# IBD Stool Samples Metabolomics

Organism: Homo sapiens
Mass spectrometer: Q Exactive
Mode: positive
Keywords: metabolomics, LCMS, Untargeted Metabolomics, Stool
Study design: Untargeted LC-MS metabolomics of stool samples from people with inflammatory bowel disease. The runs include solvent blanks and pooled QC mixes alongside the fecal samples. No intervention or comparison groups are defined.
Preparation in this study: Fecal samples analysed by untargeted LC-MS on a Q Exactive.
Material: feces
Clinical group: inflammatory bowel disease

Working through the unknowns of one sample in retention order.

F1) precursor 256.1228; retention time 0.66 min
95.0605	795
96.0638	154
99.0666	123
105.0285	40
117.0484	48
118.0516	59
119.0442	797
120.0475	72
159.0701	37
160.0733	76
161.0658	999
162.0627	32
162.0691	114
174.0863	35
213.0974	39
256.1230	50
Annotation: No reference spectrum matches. Formula: undetermined. Fragments with one fitting formula: 99.0666 C3H7N4+, 95.0605 C5H7N2+.

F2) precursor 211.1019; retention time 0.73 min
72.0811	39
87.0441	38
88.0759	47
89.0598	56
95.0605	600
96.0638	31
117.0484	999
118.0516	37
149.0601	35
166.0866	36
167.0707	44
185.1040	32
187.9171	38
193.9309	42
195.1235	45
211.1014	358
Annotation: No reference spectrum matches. Candidate ion formulas, none certain: C9H15N4S+ 0.08. Fragments with one fitting formula: 95.0605 C5H7N2+, 89.0598 C4H9O2+.

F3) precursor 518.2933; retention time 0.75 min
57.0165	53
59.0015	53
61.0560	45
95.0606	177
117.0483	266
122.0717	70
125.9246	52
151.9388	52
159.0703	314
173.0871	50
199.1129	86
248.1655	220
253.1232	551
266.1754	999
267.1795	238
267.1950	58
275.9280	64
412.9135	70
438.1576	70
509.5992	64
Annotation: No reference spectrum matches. Formula: undetermined. Fragments with one fitting formula: 122.0717 C6H8N3+, 95.0606 C5H7N2+.

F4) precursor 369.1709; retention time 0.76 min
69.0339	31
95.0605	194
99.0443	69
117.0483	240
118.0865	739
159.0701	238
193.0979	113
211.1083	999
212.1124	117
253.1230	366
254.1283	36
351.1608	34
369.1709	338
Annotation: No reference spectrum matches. Candidate ion formulas, none certain: C15H25N6O3S+ 0.72. If right, neutral C15H24N6O3S, [M+H]+. If C15H25N6O3S+: main product ions: 253.1230 C10H17N6S+, 211.1083 C10H15N2O3+, 193.0979 C10H13N2O2+, 159.0701 C5H11N4S+, 118.0865 C5H12NO2+, 117.0483 C4H9N2S+, 99.0443 C5H7O2+, 95.0605 C5H7N2+.

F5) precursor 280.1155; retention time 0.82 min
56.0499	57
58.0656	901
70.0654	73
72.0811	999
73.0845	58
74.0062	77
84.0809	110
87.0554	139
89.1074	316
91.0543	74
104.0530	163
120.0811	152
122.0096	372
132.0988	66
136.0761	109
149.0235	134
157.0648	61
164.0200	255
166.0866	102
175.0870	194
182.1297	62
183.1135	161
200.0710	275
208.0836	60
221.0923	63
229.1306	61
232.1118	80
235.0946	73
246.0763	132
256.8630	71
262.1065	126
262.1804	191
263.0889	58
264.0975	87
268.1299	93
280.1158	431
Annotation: Best ion formula, uncertain: C12H19NNaO5+. This ion alone may not settle the call. Estimated probability 0.61.
Fragment ions: 56.0499 C3H6N+; 58.0656 C3H8N+; 70.0654 C4H8N+; 72.0811 C4H10N+; 84.0809 C5H10N+; 91.0543 C7H7+; 120.0811 C8H10N+; 122.0096 C2H4NO5+; 136.0761 C8H10NO+; 149.0235 C8H5O3+; 157.0648 C11H9O+; 166.0866 C9H12NO2+; 235.0946 C11H16NaO4+ (loss of CH3NO); 263.0889 C12H16NaO5+ (loss of NH3); 280.1158 precursor

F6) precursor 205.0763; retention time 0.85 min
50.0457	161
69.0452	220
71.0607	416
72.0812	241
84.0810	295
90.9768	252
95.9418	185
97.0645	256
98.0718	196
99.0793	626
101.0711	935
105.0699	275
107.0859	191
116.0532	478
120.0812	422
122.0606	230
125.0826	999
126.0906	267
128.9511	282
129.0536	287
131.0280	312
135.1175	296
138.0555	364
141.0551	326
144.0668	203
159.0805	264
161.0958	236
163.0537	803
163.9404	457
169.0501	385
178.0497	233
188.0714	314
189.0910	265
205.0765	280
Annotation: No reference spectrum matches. Formula: undetermined. Fragments with one fitting formula: 125.0826 C5H9N4+, 105.0699 C8H9+, 101.0711 C4H9N2O+, 98.0718 C4H8N3+, 84.0810 C5H10N+, 72.0812 C4H10N+, 71.0607 C3H7N2+, 69.0452 C3H5N2+. Possible markers: 84.0810 (lysine or pipecolate immonium).

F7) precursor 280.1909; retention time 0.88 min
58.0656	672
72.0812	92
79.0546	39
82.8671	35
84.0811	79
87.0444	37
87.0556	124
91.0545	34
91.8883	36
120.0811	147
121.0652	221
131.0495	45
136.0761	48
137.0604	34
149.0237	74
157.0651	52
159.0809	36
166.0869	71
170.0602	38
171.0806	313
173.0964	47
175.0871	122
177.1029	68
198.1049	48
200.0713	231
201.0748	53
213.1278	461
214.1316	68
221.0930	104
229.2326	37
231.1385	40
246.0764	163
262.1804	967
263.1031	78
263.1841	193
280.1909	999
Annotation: Likely formula C16H25NO3 ([M+H]+, ion C16H26NO3+). Estimated probability 0.76.
Fragment ions: 58.0656 C3H8N+; 72.0812 C4H10N+; 79.0546 C6H7+; 84.0811 C5H10N+; 120.0811 C8H10N+; 121.0652 C8H9O+; 131.0495 C9H7O+; 136.0761 C8H10NO+; 149.0237 C8H5O3+; 166.0869 C9H12NO2+; 213.1278 C15H17O+ (loss of CH9NO2); 231.1385 C15H19O2+ (loss of CH7NO); 262.1804 C16H24NO2+ (loss of H2O); 280.1909 precursor

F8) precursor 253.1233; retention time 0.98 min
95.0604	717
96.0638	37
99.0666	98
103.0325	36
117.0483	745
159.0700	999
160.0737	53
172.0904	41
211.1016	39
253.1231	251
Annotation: [M+H]+ of C10H16N6S; best candidate, uncertain: CN=C(NC#N)NCCSCC1N=CN=C1C. Estimated probability 0.56.
Fragment ions: 95.0604 C5H7N2+; 117.0483 C4H9N2S+; 159.0700 C5H11N4S+ (loss of C5H6N2); 172.0904 C7H14N3S+ (loss of C3H3N3); 253.1231 precursor
Ranked candidates for C10H16N6S [M+H]+: CN=C(NC#N)NCCSCC1N=CN=C1C: 56%; CN=C(NC#N)NCCSCCc1cnc[nH]1: 5%; not listed: 39%

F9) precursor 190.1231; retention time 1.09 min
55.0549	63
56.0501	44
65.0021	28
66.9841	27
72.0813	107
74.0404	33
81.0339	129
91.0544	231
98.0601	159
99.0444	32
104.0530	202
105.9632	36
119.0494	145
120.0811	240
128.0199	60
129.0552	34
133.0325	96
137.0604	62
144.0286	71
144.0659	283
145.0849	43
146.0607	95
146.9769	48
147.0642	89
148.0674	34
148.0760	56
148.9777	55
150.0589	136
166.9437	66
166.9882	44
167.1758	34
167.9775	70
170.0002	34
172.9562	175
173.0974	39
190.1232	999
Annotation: Best ion formula, uncertain: C12H16NO+. This ion alone may not settle the call.

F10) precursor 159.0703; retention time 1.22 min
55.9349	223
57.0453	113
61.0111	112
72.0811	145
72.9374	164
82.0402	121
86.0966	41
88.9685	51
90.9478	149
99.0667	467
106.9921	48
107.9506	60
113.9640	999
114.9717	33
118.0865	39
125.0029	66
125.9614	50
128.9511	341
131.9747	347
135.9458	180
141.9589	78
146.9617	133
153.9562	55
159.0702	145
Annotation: Likely formula C5H10N4S ([M+H]+, ion C5H11N4S+). Some main peaks are unassigned, so the spectrum may be mixed.

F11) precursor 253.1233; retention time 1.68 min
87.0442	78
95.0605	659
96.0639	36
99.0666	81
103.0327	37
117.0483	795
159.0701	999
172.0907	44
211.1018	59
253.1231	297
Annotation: [M+H]+ of C10H16N6S; best candidate, uncertain: CN=C(NC#N)NCCSCC1N=CN=C1C. Estimated probability 0.56.
Fragment ions: 95.0605 C5H7N2+; 117.0483 C4H9N2S+; 159.0701 C5H11N4S+ (loss of C5H6N2); 172.0907 C7H14N3S+ (loss of C3H3N3); 211.1018 C9H15N4S+ (loss of CH2N2); 253.1231 precursor
Ranked candidates for C10H16N6S [M+H]+: CN=C(NC#N)NCCSCC1N=CN=C1C: 56%; CN=C(NC#N)NCCSCCc1cnc[nH]1: 5%; not listed: 39%

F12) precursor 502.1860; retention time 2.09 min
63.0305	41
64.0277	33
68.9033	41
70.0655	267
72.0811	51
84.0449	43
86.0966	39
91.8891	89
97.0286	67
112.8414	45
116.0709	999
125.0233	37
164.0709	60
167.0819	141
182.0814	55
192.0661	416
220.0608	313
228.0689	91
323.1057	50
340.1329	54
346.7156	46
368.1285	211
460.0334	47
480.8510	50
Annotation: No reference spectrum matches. Candidate ion formulas, none certain: C21H32N3O9S+ 0.30. Fragments with one fitting formula: 167.0819 C8H11N2O2+, 116.0709 C5H10NO2+, 97.0286 C5H5O2+, 72.0811 C4H10N+, 70.0655 C4H8N+. Possible markers: 70.0655 (proline immonium).

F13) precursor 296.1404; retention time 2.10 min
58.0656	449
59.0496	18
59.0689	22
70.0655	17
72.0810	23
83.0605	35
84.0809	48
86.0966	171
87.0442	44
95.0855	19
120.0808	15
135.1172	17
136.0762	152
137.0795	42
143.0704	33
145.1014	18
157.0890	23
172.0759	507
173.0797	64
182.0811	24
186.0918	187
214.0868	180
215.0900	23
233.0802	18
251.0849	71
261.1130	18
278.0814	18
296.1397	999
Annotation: Likely formula C17H17N3O2 ([M+H]+, ion C17H18N3O2+). Estimated probability 0.82.
Fragment ions: 58.0656 C3H8N+; 72.0810 C4H10N+; 83.0605 C4H7N2+; 84.0809 C5H10N+; 86.0966 C5H12N+; 87.0442 C4H7O2+; 136.0762 C8H10NO+; 172.0759 C11H10NO+; 186.0918 C12H12NO+; 214.0868 C13H12NO2+ (loss of C4H6N2); 296.1397 precursor
Ranked candidates for C17H17N3O2 [M+H]+: Cc1nccn1CC1CCc2[nH]c3cc(O)ccc3c2C1=O: 15%; Cc1nccn1CC1CCc2[nH]c3ccc(O)cc3c2C1=O: 13%; Cc1nccn1CC1CCc2[nH]c3c(O)cccc3c2C1=O (in silico): 7%; not listed: 65%

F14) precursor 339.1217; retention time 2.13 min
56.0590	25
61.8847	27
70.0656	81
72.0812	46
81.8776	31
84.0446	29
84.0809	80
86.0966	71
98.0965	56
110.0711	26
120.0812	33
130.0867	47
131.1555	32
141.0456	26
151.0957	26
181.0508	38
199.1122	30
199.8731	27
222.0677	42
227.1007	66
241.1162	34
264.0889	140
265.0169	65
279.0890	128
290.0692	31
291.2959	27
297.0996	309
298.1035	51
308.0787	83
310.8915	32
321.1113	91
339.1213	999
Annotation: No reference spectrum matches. Formula: undetermined. Mass differences fit H2O to 321.1113, CH5N to 308.0787, C2H5NO2 to 264.0889. Fragments with one fitting formula: 130.0867 C6H12NO2+, 120.0812 C8H10N+, 110.0711 C5H8N3+, 98.0965 C6H12N+, 86.0966 C5H12N+, 84.0809 C5H10N+, 84.0446 C4H6NO+, 72.0812 C4H10N+, 70.0656 C4H8N+. Possible markers: 86.0966 (leucine or isoleucine immonium), 84.0809 (lysine or pipecolate immonium), 70.0656 (proline immonium).

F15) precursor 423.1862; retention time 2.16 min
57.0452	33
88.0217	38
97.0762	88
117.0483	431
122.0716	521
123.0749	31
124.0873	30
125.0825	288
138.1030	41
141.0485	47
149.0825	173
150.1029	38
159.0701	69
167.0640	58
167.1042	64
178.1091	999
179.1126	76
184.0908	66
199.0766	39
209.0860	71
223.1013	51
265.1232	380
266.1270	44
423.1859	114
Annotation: Best ion formula, uncertain: C17H28N4NaO7+. This ion alone may not settle the call.

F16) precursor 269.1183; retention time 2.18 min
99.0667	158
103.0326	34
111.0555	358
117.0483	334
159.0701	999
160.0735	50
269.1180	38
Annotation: [M+H]+ of C10H16N6OS; a weak lead is CN=C(NC#N)NCCSCc1[nH]cnc1CO or something close to it. Estimated probability 0.51.
Fragment ions: 111.0555 C5H7N2O+; 117.0483 C4H9N2S+; 159.0701 C5H11N4S+; 269.1180 precursor
Ranked candidates for C10H16N6OS [M+H]+: CN=C(NC#N)NCCSCc1[nH]cnc1CO: 25%; not listed: 75%
